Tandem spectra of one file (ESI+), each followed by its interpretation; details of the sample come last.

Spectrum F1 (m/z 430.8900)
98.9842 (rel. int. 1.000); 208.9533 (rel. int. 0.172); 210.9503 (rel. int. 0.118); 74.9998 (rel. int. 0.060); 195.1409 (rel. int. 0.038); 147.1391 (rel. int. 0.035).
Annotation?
Likely inorganic or metal-containing ion. Eluted at 6.1 min.

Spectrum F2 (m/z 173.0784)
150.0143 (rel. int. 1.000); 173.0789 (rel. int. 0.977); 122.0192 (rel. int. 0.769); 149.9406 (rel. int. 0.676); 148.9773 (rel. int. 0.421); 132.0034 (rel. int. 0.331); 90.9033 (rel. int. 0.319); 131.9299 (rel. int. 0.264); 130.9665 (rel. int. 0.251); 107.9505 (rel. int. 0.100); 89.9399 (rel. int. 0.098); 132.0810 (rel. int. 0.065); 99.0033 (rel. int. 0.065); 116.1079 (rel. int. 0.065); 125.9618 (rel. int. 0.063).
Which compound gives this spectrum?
Ion formula probably C6H14NaO4+. The call may need more than this one scan. Much of the strong signal is not assigned to this ion. Eluted at 6.1 min.

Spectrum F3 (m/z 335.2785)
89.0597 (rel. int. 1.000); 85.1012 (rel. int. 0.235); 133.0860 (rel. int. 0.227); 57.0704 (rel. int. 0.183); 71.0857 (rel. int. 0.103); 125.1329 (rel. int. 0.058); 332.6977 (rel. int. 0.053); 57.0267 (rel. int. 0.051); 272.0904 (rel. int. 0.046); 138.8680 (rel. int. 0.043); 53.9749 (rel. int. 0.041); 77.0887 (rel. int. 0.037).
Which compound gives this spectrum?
[M+H]+ of C18H38O5; a weak lead is 2-[2-[2-(2-decoxyethoxy)ethoxy]ethoxy]ethanol, CCCCCCCCCCOCCOCCOCCOCCO or something close to it. Likely class: Organooxygen compounds. Eluted at 6.3 min.
Candidates for C18H38O5 [M+H]+, with the chance of each: 2-[2-[2-(2-decoxyethoxy)ethoxy]ethoxy]ethanol, CCCCCCCCCCOCCOCCOCCOCCO, p=0.67; not listed, p=0.33
Peaks: 125.1329 = C9H17+; 85.1012 = C6H13+; 71.0857 = C5H11+; 57.0704 = C4H9+

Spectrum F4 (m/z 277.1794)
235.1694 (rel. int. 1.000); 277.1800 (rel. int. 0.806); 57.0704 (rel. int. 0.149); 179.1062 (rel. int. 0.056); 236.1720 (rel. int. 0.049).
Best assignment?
[M+H]+ of C17H24O3; a weak lead is (2,6-ditert-butyl-4-formylphenyl) acetate, CC(=O)Oc1c(C(C)(C)C)cc(C=O)cc1C(C)(C)C or something close to it. Eluted at 6.5 min.
Candidates for C17H24O3 [M+H]+, with the chance of each: (2,6-ditert-butyl-4-formylphenyl) acetate, CC(=O)Oc1c(C(C)(C)C)cc(C=O)cc1C(C)(C)C, p=0.38; (2,4-ditert-butyl-6-formylphenyl) acetate, CC(=O)Oc1c(C=O)cc(C(C)(C)C)cc1C(C)(C)C, p=0.05; (3,6-ditert-butyl-2-formylphenyl) acetate, CC(=O)Oc1c(C(C)(C)C)ccc(C(C)(C)C)c1C=O, p=0.03; CC(=O)OC=C1C=C(C(C)(C)C)C(=O)C(C(C)(C)C)=C1, p=0.03; not listed, p=0.51
Peaks: 277.1800 = C17H25O3+ precursor; 235.1694 = C15H23O2+; 179.1062 = C11H15O2+; 57.0704 = C4H9+

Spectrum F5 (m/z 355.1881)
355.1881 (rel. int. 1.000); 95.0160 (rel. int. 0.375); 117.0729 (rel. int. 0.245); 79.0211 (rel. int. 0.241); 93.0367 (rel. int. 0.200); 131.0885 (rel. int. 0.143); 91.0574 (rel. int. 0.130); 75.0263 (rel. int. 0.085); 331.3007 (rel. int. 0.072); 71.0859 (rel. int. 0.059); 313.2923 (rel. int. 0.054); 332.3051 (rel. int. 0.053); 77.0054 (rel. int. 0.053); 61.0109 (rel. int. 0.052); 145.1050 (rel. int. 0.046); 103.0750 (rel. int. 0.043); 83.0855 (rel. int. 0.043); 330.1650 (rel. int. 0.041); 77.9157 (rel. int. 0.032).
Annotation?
Unassigned. Eluted at 6.7 min.

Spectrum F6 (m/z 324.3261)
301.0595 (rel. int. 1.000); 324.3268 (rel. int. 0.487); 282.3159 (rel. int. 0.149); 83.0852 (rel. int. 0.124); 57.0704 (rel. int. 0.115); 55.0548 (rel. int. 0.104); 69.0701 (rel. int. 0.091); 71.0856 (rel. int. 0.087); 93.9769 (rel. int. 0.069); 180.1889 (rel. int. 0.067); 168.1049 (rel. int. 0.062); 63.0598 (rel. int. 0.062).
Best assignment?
Ion formula probably C21H42NO+. Much of the strong signal is not assigned to this ion. Eluted at 6.8 min.

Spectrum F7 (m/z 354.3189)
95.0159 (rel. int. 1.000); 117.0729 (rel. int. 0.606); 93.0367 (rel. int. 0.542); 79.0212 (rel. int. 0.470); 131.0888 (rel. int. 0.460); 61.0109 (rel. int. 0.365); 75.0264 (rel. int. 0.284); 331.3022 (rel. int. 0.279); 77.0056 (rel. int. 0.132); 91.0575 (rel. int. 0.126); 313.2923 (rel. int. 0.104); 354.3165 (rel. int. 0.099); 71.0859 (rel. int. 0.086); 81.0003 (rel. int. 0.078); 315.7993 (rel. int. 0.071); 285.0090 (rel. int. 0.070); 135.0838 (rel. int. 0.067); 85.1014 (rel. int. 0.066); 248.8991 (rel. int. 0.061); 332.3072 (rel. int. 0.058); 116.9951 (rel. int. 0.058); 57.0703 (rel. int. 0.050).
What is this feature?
No confident match or formula. Eluted at 6.9 min.

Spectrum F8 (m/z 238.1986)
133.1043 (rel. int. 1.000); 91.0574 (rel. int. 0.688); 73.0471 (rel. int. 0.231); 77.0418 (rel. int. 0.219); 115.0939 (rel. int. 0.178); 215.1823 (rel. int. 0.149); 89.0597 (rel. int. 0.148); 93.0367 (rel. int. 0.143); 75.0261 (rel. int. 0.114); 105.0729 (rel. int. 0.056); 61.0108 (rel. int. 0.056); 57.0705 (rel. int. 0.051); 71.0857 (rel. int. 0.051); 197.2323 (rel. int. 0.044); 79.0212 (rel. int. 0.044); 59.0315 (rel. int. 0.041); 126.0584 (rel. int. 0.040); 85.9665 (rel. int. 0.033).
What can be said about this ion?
No annotation. Eluted at 7.2 min.

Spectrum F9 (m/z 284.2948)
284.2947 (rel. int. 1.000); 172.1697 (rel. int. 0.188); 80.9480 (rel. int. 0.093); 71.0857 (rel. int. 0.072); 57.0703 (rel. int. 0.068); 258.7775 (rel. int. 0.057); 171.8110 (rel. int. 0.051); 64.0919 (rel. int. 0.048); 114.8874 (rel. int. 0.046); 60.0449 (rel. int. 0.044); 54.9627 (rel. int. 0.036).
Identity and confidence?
C18H38NO+; most likely C18H37NO as [M+H]+. No structure assigned. Eluted at 7.9 min.
Candidates for C18H37NO [M+H]+, with the chance of each: N-(6-methylheptyl)decanamide, CCCCCCCCCC(=O)NCCCCCC(C)C, p=0.20; 8-methyl-N-octylnonanamide, CCCCCCCCNC(=O)CCCCCCC(C)C, p=0.14; N-hexadecylacetamide, CCCCCCCCCCCCCCCCNC(C)=O, p=0.07; not listed, p=0.59
Peaks: 284.2947 = C18H38NO+ precursor; 172.1697 = C10H22NO+; 71.0857 = C5H11+; 60.0449 = C2H6NO+; 57.0703 = C4H9+

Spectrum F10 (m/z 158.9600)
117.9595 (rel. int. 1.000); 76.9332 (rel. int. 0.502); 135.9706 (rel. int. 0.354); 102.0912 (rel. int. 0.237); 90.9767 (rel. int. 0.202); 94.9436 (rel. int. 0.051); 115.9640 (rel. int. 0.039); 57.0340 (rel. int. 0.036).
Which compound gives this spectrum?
Likely inorganic or metal-containing ion. Eluted at 8.2 min.

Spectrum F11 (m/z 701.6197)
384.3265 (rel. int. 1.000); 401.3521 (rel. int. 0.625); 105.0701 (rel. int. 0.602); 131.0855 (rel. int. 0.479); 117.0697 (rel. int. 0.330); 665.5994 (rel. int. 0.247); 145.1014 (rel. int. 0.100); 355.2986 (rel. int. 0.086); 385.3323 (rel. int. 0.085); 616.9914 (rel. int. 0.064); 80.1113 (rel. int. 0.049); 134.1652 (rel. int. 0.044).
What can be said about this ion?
[M+H]+ of C44H80N2O4; a weak lead is CCCCCCC(O)CCCCCCCCCCC(=O)NCc1cccc(CNC(=O)CCCCCCCCCCC(O)CCCCCC)c1 or something close to it. Likely class: Fatty Acyls. Eluted at 8.9 min.
Candidates for C44H80N2O4 [M+H]+, with the chance of each: CCCCCCC(O)CCCCCCCCCCC(=O)NCc1cccc(CNC(=O)CCCCCCCCCCC(O)CCCCCC)c1, p=0.52; not listed, p=0.48
Peaks: 665.5994 = C44H77N2O2+; 401.3521 = C26H45N2O+; 384.3265 = C26H42NO+; 355.2986 = C25H39O+; 145.1014 = C11H13+; 131.0855 = C10H11+; 117.0697 = C9H9+; 105.0701 = C8H9+

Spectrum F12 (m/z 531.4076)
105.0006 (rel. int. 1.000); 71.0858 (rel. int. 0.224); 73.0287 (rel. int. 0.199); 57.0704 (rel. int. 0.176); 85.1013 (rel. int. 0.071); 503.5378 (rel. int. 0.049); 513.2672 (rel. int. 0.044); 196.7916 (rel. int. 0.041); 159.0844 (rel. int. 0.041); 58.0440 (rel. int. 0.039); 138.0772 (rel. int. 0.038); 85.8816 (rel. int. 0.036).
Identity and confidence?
[M+H]+ of C30H58O5S; probably CCCCCCCCCCCCOC(=O)CCSCCC(=O)OCCCCCCC(O)CCCCC or a near isomer. Likely class: Carboxylic acids and derivatives. Eluted at 9.8 min.
Candidates for C30H58O5S [M+H]+, with the chance of each: Didodecyl 3,3'-sulphinylbispropionate, CCCCCCCCCCCCOC(=O)CC[S+]([O-])CCC(=O)OCCCCCCCCCCCC, p=0.30; CCCCCCCCCCCCOC(=O)CCSCCC(=O)OCCCCCCC(O)CCCCC, p=0.05; CCCCCCCCCCCCOC(=O)CCSCC(O)C(=O)OCCCCCCCCCCCC, p=0.04; CC(C)CCCCCCCCCOC(=O)CC[S+]([O-])CCC(=O)OCCCCCCCCCC(C)C (in silico), p=0.03; CCCCCCCCCCCCOC(=O)CCSCCC(=O)OCCCCCCCCCCCCO (in silico), p=0.03; not listed, p=0.55
Peaks: 159.0844 = C8H15OS+; 105.0006 = C3H5O2S+; 85.1013 = C6H13+; 73.0287 = C3H5O2+; 71.0858 = C5H11+; 57.0704 = C4H9+

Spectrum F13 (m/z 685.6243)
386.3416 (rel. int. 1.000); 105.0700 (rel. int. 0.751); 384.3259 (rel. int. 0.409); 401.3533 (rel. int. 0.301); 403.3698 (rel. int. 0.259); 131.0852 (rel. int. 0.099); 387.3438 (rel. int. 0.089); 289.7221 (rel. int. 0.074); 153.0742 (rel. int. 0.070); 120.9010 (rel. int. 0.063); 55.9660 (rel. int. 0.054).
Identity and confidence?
C44H81N2O3+; most likely C44H80N2O3 as [M+H]+. No structure assigned. Likely class: Fatty Acyls. Eluted at 10.3 min.
Candidates for C44H80N2O3 [M+H]+, with the chance of each: CCCCCCCCCCCCCCCCCC(=O)NCc1cccc(CNC(=O)CCCCCCCCCCC(O)CCCCCC)c1, p=0.30; not listed, p=0.70
Peaks: 403.3698 = C26H47N2O+; 401.3533 = C26H45N2O+; 386.3416 = C26H44NO+; 384.3259 = C26H42NO+; 131.0852 = C10H11+; 105.0700 = C8H9+

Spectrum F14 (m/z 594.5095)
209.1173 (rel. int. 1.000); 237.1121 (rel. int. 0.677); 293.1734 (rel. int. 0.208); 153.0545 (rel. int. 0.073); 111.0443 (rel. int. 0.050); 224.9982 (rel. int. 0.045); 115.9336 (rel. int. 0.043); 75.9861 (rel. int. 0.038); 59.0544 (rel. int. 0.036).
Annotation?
Ranked ion formulas (unconfirmed): C36H68NO5+ (score 0.89, explains 78%). Assuming C36H68NO5+: peaks explained: 293.1734 C17H25O4+, 237.1121 C13H17O4+, 209.1173 C12H17O3+, 153.0545 C8H9O3+, 111.0443 C6H7O2+. Eluted at 10.4 min.

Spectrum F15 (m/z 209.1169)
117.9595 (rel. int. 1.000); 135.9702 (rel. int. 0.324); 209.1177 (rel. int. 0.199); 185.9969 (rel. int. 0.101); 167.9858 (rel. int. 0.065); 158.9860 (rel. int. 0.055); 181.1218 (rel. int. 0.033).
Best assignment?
Ion formula probably C12H17O3+. The call may need more than this one scan. Much of the strong signal is not assigned to this ion. Eluted at 10.4 min.

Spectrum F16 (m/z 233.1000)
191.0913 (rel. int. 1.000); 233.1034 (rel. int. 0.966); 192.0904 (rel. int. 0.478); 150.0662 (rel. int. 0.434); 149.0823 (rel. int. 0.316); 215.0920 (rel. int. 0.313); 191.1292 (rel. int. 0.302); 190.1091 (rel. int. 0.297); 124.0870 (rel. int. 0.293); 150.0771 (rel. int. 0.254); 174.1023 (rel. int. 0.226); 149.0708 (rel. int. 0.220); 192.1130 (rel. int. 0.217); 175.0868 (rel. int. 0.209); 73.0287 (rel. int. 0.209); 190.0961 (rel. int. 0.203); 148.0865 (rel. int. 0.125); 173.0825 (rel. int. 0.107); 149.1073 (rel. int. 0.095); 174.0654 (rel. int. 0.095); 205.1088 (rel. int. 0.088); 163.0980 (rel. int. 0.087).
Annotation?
Unknown. Eluted at 11.7 min.

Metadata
Instrument: Q Exactive
Run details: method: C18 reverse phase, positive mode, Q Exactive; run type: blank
Study: ONR Primary - Stool
Accession: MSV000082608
